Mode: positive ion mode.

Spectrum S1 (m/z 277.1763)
m/z = 87.0446 | rel = 527 | assignment = C4H7O2+
m/z = 158.0816 | rel = 70 | assignment = C7H12NO3+
m/z = 172.0968 | rel = 999 | assignment = C8H14NO3+
m/z = 173.1004 | rel = 108
ID: Tentative composition C12H25N2O5+. tR 3.1 min.

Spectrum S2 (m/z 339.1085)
m/z = 81.0711 | rel = 73 | assignment = C6H9+
m/z = 99.0454 | rel = 67
m/z = 123.1188 | rel = 79
m/z = 127.0405 | rel = 85
m/z = 137.0599 | rel = 339 | assignment = C8H9O2+
m/z = 145.0284 | rel = 275 | assignment = C9H5O2+
m/z = 161.0617 | rel = 97
m/z = 163.0763 | rel = 57 | assignment = C10H11O2+
m/z = 175.0777 | rel = 106
m/z = 177.0547 | rel = 999 | assignment = C10H9O3+
m/z = 178.0587 | rel = 150
m/z = 187.0783 | rel = 99
m/z = 202.1099 | rel = 64
m/z = 251.1110 | rel = 113
m/z = 279.1056 | rel = 105
m/z = 311.1331 | rel = 93
ID: Tentative composition C16H19O8+. A better scan would help confirm this. tR 3.1 min.
Structure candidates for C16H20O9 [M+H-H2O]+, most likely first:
HY-N2723, COc1cc(C=CC(=O)OCC2OC(O)C(O)C(O)C2O)ccc1O, p=14%
Feruloyl Hexoside, COc1cc(C=CC(=O)OC2OC(CO)C(O)C(O)C2O)ccc1O, p=10%
not listed, p=76%

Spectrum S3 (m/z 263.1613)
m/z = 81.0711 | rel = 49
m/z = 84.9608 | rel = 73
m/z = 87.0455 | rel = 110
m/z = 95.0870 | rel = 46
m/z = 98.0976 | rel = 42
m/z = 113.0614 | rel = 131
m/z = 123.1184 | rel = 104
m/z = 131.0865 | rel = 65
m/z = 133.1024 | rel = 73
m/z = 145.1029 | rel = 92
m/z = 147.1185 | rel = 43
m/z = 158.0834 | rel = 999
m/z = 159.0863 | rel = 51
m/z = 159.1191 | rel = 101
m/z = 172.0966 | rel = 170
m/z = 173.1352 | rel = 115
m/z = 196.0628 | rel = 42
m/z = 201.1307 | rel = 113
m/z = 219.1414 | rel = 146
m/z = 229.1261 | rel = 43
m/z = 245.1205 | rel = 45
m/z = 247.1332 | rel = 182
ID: Tentative composition C11H23N2O5+. A better scan would help confirm this. tR 3.1 min.

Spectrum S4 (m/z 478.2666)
m/z = 85.0296 | rel = 55 | assignment = C4H5O2+
m/z = 89.0606 | rel = 55 | assignment = C4H9O2+
m/z = 93.0345 | rel = 66 | assignment = C6H5O+
m/z = 93.0714 | rel = 57
m/z = 119.0501 | rel = 51 | assignment = C8H7O+
m/z = 121.0664 | rel = 152
m/z = 125.0612 | rel = 59
m/z = 127.0402 | rel = 54 | assignment = C6H7O3+
m/z = 133.0660 | rel = 60 | assignment = C9H9O+
m/z = 137.0606 | rel = 42 | assignment = C8H9O2+
m/z = 139.0771 | rel = 40
m/z = 149.0616 | rel = 329
m/z = 153.0930 | rel = 180
m/z = 177.0574 | rel = 287 | assignment = C13H7N+•
m/z = 181.0879 | rel = 189
m/z = 209.0807 | rel = 999 | assignment = C11H13O4+
m/z = 229.1601 | rel = 51 | assignment = C16H21O+
m/z = 237.0766 | rel = 41 | assignment = C12H13O5+
m/z = 256.8218 | rel = 40
m/z = 289.1455 | rel = 53
m/z = 317.1408 | rel = 149
m/z = 317.1773 | rel = 67 | assignment = C19H25O4+
m/z = 433.2120 | rel = 60
ID: Tentative composition C22H40NO10+. A better scan would help confirm this. tR 3.0 min.

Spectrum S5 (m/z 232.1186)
m/z = 86.0606 | rel = 55 | assignment = C4H8NO+
m/z = 87.0446 | rel = 999 | assignment = C4H7O2+
m/z = 88.0479 | rel = 45
m/z = 145.1031 | rel = 44
m/z = 151.1234 | rel = 41
m/z = 158.0812 | rel = 72 | assignment = C7H12NO3+ loss of C3H6O2
m/z = 159.1170 | rel = 69
m/z = 172.0968 | rel = 524 | assignment = C8H14NO3+ loss of C2H4O2
m/z = 173.1021 | rel = 61
m/z = 187.1481 | rel = 59
ID: Likely formula C10H17NO5 ([M+H]+, ion C10H18NO5+). A better scan would help confirm this. tR 3.1 min.
Structure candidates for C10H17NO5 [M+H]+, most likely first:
2-[acetyl(2-acetyloxyethyl)amino]ethyl acetate, CC(=O)OCCN(CCOC(C)=O)C(C)=O, p=13%
not listed, p=87%

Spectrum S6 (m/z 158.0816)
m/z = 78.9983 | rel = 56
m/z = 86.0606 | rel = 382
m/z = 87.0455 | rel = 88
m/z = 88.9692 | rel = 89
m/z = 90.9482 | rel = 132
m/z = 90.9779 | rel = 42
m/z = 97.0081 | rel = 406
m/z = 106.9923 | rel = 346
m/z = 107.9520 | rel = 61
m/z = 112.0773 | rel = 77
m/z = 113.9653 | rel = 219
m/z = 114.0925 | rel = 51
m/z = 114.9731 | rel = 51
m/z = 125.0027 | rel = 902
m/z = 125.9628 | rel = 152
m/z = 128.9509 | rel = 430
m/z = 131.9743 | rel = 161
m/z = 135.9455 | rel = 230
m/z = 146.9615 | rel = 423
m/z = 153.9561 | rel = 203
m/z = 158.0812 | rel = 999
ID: Tentative composition C7H12NO3+. This ion alone may not settle the call. Some main peaks are unassigned, so the spectrum may be mixed. tR 3.1 min.

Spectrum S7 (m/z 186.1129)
m/z = 83.0869 | rel = 89
m/z = 84.0458 | rel = 83
m/z = 84.9611 | rel = 107
m/z = 85.0300 | rel = 62
m/z = 86.0606 | rel = 104 | assignment = C4H8NO+
m/z = 87.0447 | rel = 454 | assignment = C4H7O2+ loss of C5H9NO
m/z = 88.0221 | rel = 314
m/z = 90.9491 | rel = 62
m/z = 93.0382 | rel = 75
m/z = 101.0601 | rel = 999 | assignment = C5H9O2+ loss of C4H7NO
m/z = 102.0647 | rel = 68
m/z = 105.9363 | rel = 72
m/z = 113.9654 | rel = 67
m/z = 123.9470 | rel = 103
m/z = 128.9523 | rel = 73
m/z = 145.1047 | rel = 64
m/z = 146.9631 | rel = 75
m/z = 155.0721 | rel = 86
m/z = 163.1171 | rel = 103
m/z = 163.9405 | rel = 128
m/z = 181.9513 | rel = 132
m/z = 186.1154 | rel = 367
ID: Tentative composition C9H16NO3+. tR 3.1 min.

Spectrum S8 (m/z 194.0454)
m/z = 95.0497 | rel = 130 | assignment = C6H7O+ loss of C3HNO3
m/z = 105.0703 | rel = 118
m/z = 110.0604 | rel = 200 | assignment = C6H8NO+ loss of C3O3
m/z = 122.0602 | rel = 90 | assignment = C7H8NO+ loss of C2O3
m/z = 123.0444 | rel = 73 | assignment = C7H7O2+ loss of C2HNO2
m/z = 133.0650 | rel = 128
m/z = 135.0441 | rel = 241 | assignment = C8H7O2+ loss of CHNO2
m/z = 137.0471 | rel = 42
m/z = 138.0553 | rel = 59 | assignment = C7H8NO2+ loss of C2O2
m/z = 145.0284 | rel = 110
m/z = 149.0471 | rel = 47
m/z = 150.0551 | rel = 296 | assignment = C8H8NO2+ loss of CO2
m/z = 151.0260 | rel = 43
m/z = 161.0598 | rel = 178
m/z = 162.0633 | rel = 54
m/z = 166.0499 | rel = 999 | assignment = C8H8NO3+ loss of CO
m/z = 167.0534 | rel = 103
m/z = 177.0547 | rel = 179
m/z = 178.0498 | rel = 419
m/z = 194.0448 | rel = 429 | assignment = C9H8NO4+ (precursor)
ID: The ion is C9H8NO4+. tR 3.0 min.
Structure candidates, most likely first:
DIMBOA, COc1ccc2c(c1)OC(O)C(=O)N2O as [M+H-H2O]+, p=30%
6-methoxy-2-oxo-1,3-benzoxazole-3-carbaldehyde, COc1ccc2c(c1)oc(=O)n2C=O as [M+H]+, p=5%
not listed, p=65%

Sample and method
Organism: Zea mays
Acquired on: Q-Exactive
Method: Q-Exactive LC-MS/MS
Health: infected
Study: 3D-Maize I
